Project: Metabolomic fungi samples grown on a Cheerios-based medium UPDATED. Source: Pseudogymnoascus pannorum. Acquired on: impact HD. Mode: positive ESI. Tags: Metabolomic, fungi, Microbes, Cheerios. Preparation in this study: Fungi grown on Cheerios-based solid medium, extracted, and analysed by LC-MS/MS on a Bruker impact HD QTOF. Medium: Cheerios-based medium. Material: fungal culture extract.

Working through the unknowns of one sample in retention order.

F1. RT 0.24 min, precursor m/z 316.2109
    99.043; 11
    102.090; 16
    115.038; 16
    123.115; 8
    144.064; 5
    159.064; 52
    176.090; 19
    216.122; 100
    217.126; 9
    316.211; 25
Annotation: Tentatively COC(=O)CCC(=O)OCCN1C(C)(C)CC(O)CC1(C)C or a related isomer (C16H29NO5, [M+H]+). (p = 0.52).
Annotated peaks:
  316.211: precursor
  216.122: C10H18NO4+ (C6H12O lost)
  176.090: C7H14NO4+ (C9H16O lost)
  159.064: C7H11O4+ (C9H19NO lost)
  144.064: C6H10NO3+ (C10H20O2 lost)
  123.115: C9H15+ (C7H15NO5 lost)
  115.038: C5H7O3+
  102.090: C5H12NO+
  99.043: C5H7O2+
Possible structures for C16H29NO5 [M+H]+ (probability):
  COC(=O)CCC(=O)OCCN1C(C)(C)CC(O)CC1(C)C: 38%
  C=C(CC(=O)OC)OOCCN1C(C)(C)CC(O)CC1(C)C: 6%
  COC(=O)CCC(=O)OCCN1C(C)(C)CCC(O)C1(C)C: 3%
  not listed: 53%

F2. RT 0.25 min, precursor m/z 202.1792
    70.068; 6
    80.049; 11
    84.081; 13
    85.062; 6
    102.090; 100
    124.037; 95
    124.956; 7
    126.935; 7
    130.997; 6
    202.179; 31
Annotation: [M+H]+ of C11H23NO2; best candidate, uncertain: 4-Hydroxy-1-(2-hydroxyethyl)-2,2,6,6-tetramethylpiperidine, CC1(C)CC(O)CC(C)(C)N1CCO. (p = 0.61).
Annotated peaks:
  202.179: precursor
  102.090: C5H12NO+ (C6H12O lost)
  84.081: C5H10N+ (C6H14O2 lost)
  80.049: C5H6N+ (C6H18O2 lost)
Possible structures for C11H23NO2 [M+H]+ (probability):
  4-Hydroxy-1-(2-hydroxyethyl)-2,2,6,6-tetramethylpiperidine, CC1(C)CC(O)CC(C)(C)N1CCO: 61%
  not listed: 39%

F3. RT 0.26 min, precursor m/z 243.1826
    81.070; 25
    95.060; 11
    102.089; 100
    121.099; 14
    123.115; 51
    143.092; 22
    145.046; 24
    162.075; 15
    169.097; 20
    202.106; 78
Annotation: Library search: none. No confident formula. Small ions: 123.115 C9H15+, 95.060 C5H7N2+, 81.070 C6H9+.

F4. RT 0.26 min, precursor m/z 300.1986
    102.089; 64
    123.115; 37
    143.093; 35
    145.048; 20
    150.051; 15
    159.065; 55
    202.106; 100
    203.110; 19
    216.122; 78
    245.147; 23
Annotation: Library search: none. No confident formula.

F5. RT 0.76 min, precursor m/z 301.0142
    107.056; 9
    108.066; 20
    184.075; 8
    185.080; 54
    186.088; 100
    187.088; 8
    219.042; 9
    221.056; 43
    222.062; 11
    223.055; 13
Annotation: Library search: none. Tentative formulas, best first: C10H10ClN4O3S+, score 0.12. Mass differences fit SO3 to 221.056.

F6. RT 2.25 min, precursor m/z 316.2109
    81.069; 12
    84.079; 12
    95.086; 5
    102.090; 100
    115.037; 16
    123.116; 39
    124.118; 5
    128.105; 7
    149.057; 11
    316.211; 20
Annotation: C16H30NO5+; most likely C16H29NO5 as [M+H]+. No structure assigned. (p = 0.90).
Annotated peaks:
  316.211: precursor
  149.057: C9H9O2+ (C7H21NO3 lost)
  128.105: C7H14NO+ (C9H16O4 lost)
  123.116: C9H15+ (C7H15NO5 lost)
  115.037: C5H7O3+
  102.090: C5H12NO+
  95.086: C7H11+
  84.079: C5H10N+
  81.069: C6H9+
Possible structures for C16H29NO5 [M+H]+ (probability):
  COC(=O)CCC(=O)OCCN1C(C)(C)CC(O)CC1(C)C: 11%
  CC1(C)CC(OC(=O)CCCC(=O)O)CC(C)(C)N1CCO (in silico): 3%
  COC(=O)CCC(=O)OC1CC(C)(C)N(CCO)C(C)(C)C1 (in silico): 3%
  not listed: 83%

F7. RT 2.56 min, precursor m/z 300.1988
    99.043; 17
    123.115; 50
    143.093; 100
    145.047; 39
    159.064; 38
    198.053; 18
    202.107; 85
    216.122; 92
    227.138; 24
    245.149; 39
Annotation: Ion formula probably C12H30NO7+. This spectrum alone may not be enough to confirm it. (p = 0.61).
Annotated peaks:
  216.122: C10H18NO4+ (C2H12O3 lost)
  202.107: C9H16NO4+ (C3H14O3 lost)
  159.064: C7H11O4+ (C5H19NO3 lost)
  145.047: C6H9O4+ (C6H21NO3 lost)
  123.115: C9H15+ (C3H15NO7 lost)
  99.043: C5H7O2+

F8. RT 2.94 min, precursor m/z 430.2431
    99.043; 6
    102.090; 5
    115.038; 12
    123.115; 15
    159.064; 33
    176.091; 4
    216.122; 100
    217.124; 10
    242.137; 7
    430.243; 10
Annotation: Likely COC(=O)CCC(=O)OCCN1C(C)(C)CC(OC(=O)CCC(=O)OC)CC1(C)C (C21H35NO8, [M+H]+). Class: Carboxylic acids and derivatives. (p = 0.78).
Annotated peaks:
  430.243: precursor
  242.137: C12H20NO4+ (C9H16O4 lost)
  216.122: C10H18NO4+
  159.064: C7H11O4+ (*CCOC(=O)CCC(=O)OC)
  123.115: C9H15+
  115.038: C5H7O3+ (*C(=O)CCC(=O)OC)
  102.090: C5H12NO+
  99.043: C5H7O2+
Possible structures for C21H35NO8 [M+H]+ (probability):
  COC(=O)CCC(=O)OCCN1C(C)(C)CC(OC(=O)CCC(=O)OC)CC1(C)C: 78%
  not listed: 22%

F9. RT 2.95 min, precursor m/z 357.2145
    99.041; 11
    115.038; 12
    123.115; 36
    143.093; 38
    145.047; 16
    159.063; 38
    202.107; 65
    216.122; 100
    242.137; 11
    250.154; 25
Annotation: Reads as magnesium adduct ion (MgC17H34N2O2Cl+). (p = 0.51)

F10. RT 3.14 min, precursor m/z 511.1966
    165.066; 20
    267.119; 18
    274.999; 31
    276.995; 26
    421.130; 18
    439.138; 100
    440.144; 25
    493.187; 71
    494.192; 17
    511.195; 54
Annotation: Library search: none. Tentative formulas, best first: C24H30F3N4O3S+, score 0.20.

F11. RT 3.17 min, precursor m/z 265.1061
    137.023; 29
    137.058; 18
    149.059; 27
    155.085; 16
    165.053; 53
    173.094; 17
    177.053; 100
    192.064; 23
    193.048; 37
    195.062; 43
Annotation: C14H17O5+; most likely C14H16O5 as [M+H]+. No structure assigned. (p = 0.82).
Annotated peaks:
  195.062: C10H11O4+ (C4H6O lost)
  193.048: C10H9O4+ (C4H8O lost)
  177.053: C10H9O3+ (C4H8O2 lost)
  173.094: C12H13O+ (C2H4O4 lost)
  165.053: C9H9O3+ (C5H8O2 lost)
  155.085: C12H11+ (C2H6O5 lost)
  149.059: C9H9O2+ (C5H8O3 lost)
  137.058: C8H9O2+ (C6H8O3 lost)
  137.023: C7H5O3+ (C7H12O2 lost)

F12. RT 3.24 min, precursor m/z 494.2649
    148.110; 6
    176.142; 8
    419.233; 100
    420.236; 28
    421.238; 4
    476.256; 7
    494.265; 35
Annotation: [M+H]+ of C28H35N3O5; best candidate, uncertain: Paraherquamide, CN1C(=O)C23CC4C1(CN2CCC3(C)O)CC1(C(O)=Nc2c1ccc1c2OC=CC(C)(C)O1)C4(C)C.

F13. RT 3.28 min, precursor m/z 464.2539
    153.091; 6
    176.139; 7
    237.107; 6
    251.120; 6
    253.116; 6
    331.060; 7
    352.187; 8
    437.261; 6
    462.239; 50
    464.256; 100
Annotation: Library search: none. No confident formula. Small ions: 153.091 C9H13O2+.

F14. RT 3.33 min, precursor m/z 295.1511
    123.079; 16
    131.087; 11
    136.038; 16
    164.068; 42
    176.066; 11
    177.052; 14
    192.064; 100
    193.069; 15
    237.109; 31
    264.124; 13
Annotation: Composition C16H23O5+; not identified further. A better scan would help confirm this.

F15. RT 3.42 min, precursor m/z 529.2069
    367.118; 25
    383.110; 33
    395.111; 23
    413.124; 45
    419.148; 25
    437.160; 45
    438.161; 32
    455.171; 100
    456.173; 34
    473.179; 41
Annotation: Ion formula probably C28H33O10+. A better scan would help confirm this.

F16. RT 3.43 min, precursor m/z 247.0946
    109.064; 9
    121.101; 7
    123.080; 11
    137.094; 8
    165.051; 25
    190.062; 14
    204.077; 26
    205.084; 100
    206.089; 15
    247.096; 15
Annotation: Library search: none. Tentative formulas, best first: C14H15O4+, score 0.83. If right, neutral C14H14O4, [M+H]+. If C14H15O4+: fragments: 205.084 C12H13O3+, 123.080 C8H11O+, 109.064 C7H9O+. Mass differences fit C2H2O to 205.084.

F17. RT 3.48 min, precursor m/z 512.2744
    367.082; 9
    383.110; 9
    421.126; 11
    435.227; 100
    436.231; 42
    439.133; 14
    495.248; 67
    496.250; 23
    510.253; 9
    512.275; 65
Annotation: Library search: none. Tentative formulas, best first: C28H38N3O6+, score 0.57. If C28H38N3O6+: fragments: 495.248 C28H35N2O6+, 435.227 C26H31N2O4+. Mass differences fit NH3 to 495.248.

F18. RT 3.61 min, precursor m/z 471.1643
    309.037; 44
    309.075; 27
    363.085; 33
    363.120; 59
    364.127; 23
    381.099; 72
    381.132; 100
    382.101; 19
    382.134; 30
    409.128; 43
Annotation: Ion formula probably C25H27O9+. (p = 0.53).
Annotated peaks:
  381.132: C22H21O6+ (C3H6O3 lost)
  363.120: C22H19O5+ (C3H8O4 lost)
  309.075: C18H13O5+ (C7H14O4 lost)
  309.037: C17H9O6+ (C8H18O3 lost)

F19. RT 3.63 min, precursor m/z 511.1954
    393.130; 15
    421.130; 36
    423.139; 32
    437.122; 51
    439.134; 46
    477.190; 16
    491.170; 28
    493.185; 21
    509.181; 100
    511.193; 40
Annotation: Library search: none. Tentative formulas, best first: C23H36NaO9S+, score 0.49; C29H27N4O5+, score 0.34; C26H28FN4O6+, score 0.17.

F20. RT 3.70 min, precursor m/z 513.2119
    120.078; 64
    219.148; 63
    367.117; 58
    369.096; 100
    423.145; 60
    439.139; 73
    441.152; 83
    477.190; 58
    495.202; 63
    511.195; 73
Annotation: C29H29N4O5+; most likely C29H28N4O5 as [M+H]+. No structure assigned. A better scan would help confirm this. (p = 0.90).
Annotated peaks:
  477.190: C29H25N4O3+ (2 H2O lost)
  441.152: C25H21N4O4+ (C4H8O lost)
  439.139: C27H21NO5+•
  423.145: C27H21NO4+•
  367.117: C22H15N4O2+ (C7H14O3 lost)
  219.148: C13H19N2O+

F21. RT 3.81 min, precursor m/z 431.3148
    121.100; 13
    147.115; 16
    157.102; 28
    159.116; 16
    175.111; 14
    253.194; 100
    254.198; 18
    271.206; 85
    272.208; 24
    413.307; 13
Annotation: Ion formula probably C27H43O4+. May be an in-source fragment. (p = 0.70).
Annotated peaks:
  253.194: C19H25+ (C8H18O4 lost)
  175.111: C12H15O+
  159.116: C12H15+
  147.115: C11H15+
  121.100: C9H13+

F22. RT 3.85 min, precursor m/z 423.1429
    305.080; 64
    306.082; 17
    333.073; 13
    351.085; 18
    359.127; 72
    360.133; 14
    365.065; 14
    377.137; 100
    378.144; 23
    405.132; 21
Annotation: C24H23O7+; most likely C24H22O7 as [M+H]+. No structure assigned. (p = 0.82).
Annotated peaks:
  405.132: C24H21O6+ (H2O lost)
  377.137: C23H21O5+ (CH2O2 lost)
  365.065: C20H13O7+ (C4H10 lost)
  360.133: C23H20O4+•
  359.127: C23H19O4+ (CH2O2 + H2O lost)
  351.085: C20H15O6+ (C4H8O lost)
  333.073: C20H13O5+ (C4H10O2 lost)
  305.080: C19H13O4+ (C5H10O3 lost)

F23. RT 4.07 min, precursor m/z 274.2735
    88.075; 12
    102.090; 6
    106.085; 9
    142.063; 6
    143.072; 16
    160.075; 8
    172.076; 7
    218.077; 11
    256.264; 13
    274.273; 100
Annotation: Composition C16H36NO2+; not identified further.

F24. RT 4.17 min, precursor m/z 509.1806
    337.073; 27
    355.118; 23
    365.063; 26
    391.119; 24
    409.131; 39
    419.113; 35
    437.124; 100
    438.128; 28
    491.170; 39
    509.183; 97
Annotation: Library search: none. Tentative formulas, best first: C24H30N4NaO5S+, score 0.09.

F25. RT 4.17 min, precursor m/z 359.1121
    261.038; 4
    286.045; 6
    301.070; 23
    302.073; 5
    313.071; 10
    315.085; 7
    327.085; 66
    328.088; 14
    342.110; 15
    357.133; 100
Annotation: C19H19O7+; most likely C19H18O7 as [M+H]+. No structure assigned.

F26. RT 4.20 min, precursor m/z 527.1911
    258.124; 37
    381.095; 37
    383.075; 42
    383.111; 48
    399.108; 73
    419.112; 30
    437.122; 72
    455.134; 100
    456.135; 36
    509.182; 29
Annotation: Ion formula probably C28H31O10+. A better scan would help confirm this. (p = 0.75).
Annotated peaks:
  437.122: C24H21O8+ (C4H10O2 lost)
  383.111: C21H19O7+ (C7H12O3 lost)
  383.075: C20H15O8+ (C8H16O2 lost)
  381.095: C21H17O7+ (C7H14O3 lost)
  258.124: C16H18O3+•

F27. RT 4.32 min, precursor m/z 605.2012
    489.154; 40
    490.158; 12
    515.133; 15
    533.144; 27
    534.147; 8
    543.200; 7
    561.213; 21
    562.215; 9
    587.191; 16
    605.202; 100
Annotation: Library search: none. Tentative formulas, best first: C31H30FN4O8+, score 0.20; C28H31F2N4O9+, score 0.20.

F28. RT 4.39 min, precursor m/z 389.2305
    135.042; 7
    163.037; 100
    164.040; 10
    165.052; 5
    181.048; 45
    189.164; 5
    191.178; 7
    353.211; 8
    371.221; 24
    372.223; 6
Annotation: Tentatively Mer-NF5003E, CC1CCC2C(C)(C)C(O)CCC2(C)C12Cc1c(O)cc(CO)c(C=O)c1O2 or a related isomer (C23H32O5, [M+H]+). (p = 0.62).
Annotated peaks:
  371.221: C23H31O4+ (H2O lost)
  191.178: C14H23+ (C9H10O5 lost)
  181.048: C9H9O4+
  165.052: C9H9O3+
  163.037: C9H7O3+
  135.042: C8H7O2+
Possible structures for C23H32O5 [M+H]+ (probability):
  Mer-NF5003E, CC1CCC2C(C)(C)C(O)CCC2(C)C12Cc1c(O)cc(CO)c(C=O)c1O2: 36%
  Myrothecisin D, CC1CCC2C(=CCC(O)C2(C)C)C1(C)Cc1c(O)cc(CO)c(C=O)c1O: 19%
  CC1CCC2C(C)(C)C(O)CCC2(C)C12Cc1c(cc(CO)c(C=O)c1O)O2: 13%
  not listed: 32%

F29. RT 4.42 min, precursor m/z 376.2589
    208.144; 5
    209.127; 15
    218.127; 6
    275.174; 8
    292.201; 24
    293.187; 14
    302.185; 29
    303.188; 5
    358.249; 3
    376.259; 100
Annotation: Likely CC(C)(C)C(=O)Nc1cc(NC(=O)C(C)(C)C)cc(NC(=O)C(C)(C)C)c1 (C21H33N3O3, [M+H]+). (p = 0.71).
Annotated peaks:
  376.259: precursor
  275.174: C16H23N2O2+ (*c1cc(NC(=O)C(C)(C)C)cc(NC(=O)C(C)(C)C)c1)
  218.127: C12H16N3O+ (C9H18O2 lost)
  209.127: C11H17N2O2+ (C10H17NO lost)
Possible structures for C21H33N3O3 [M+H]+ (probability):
  CC(C)(C)C(=O)Nc1cc(NC(=O)C(C)(C)C)cc(NC(=O)C(C)(C)C)c1: 71%
  not listed: 29%

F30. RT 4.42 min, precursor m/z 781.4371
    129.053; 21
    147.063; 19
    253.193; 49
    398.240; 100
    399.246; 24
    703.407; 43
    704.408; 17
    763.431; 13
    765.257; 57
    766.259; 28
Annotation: C41H65O14+; most likely C41H64O14 as [M+H]+. No structure assigned. A better scan would help confirm this. (p = 0.86).
Annotated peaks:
  398.240: C25H34O4+•
  253.193: C19H25+
  147.063: C6H11O4+
  129.053: C6H9O3+
